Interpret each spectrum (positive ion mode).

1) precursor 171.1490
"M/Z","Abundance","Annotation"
"55.0545","0.02",""
"72.0444","0.25","C3H6NO+ (C6H13N lost)"
"83.0855","0.05","C6H11+ (C3H8N2O lost)"
"89.0709","0.53","C3H9N2O+ (C6H10 lost)"
"148.0186","0.03",""
"171.1491","1.00","precursor"
Result: Likely formula C9H18N2O ([M+H]+, ion C9H19N2O+). RT = 587 s.
Ranked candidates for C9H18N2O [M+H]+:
3-Cyclohexyl-1,1-dimethylurea, CN(C)C(=O)NC1CCCCC1 0.28
none of these 0.72

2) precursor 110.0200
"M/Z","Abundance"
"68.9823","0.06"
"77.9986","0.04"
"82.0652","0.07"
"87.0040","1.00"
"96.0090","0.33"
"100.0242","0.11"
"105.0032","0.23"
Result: Reads as magnesium adduct ion (MgC2H4N3O+). RT = 584 s

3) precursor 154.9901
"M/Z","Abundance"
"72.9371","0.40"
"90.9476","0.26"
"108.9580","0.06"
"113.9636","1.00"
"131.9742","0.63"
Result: Likely inorganic or metal-containing ion. RT = 585 s

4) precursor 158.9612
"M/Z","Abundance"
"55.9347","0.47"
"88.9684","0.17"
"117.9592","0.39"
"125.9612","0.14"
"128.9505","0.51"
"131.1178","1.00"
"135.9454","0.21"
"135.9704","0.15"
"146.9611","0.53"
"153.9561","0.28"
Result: Likely inorganic or metal-containing ion. RT = 584 s

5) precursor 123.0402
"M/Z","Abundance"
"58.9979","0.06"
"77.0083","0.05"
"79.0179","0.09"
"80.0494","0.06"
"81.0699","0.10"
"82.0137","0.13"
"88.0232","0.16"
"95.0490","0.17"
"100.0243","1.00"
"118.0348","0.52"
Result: Reads as magnesium adduct ion (MgC4H7N2O+). RT = 585 s

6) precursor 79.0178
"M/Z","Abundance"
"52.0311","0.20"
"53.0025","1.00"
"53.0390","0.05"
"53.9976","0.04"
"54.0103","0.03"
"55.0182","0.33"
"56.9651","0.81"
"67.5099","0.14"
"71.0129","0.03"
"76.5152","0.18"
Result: The ion is C5H3O+. Possibly formed in the source. RT = 588 s

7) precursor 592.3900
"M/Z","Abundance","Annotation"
"87.0440","0.10","C4H7O2+"
"89.0596","1.00","C4H9O2+"
"131.0700","0.05","C6H11O3+"
"133.0859","0.95","C6H13O3+"
"175.0958","0.03",""
"177.1120","0.31","C8H17O4+"
"221.1389","0.06","C10H21O5+"
"547.3321","0.16","C24H51O13+ (C2H7N lost)"
"592.3900","0.18","precursor"
Result: Likely formula C26H54O13 ([M+NH4]+, ion C26H58NO13+). Likely class: Organooxygen compounds. RT = 585 s.
Ranked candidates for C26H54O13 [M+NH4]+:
CCOCCOCCOCCOCCOCCOCCOCCOCCOCCOCCOCCOCCO 0.43
OCCOCCOCCOCCOCCOCCCCOCCOCCOCCOCCOCCOCCO 0.05
none of these 0.52

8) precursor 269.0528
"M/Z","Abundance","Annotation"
"168.0418","0.28","C9H7NNaO+"
"225.0632","0.14","C11H10N2NaO2+ (CO2 lost)"
"269.0529","1.00","precursor"
Result: Ion formula probably C12H10N2NaO4+. RT = 586 s

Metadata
Organism or sample type: Homo sapiens
Preparation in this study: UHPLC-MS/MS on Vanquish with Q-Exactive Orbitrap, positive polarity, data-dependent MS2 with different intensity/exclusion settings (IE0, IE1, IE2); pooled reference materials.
This injection: method: LC-MS/MS positive, data-dependent MS2 setting IE0; material: cord serum
Title: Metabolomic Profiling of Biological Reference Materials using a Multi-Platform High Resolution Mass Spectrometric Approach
Tags: Metabolomics, Biofluid
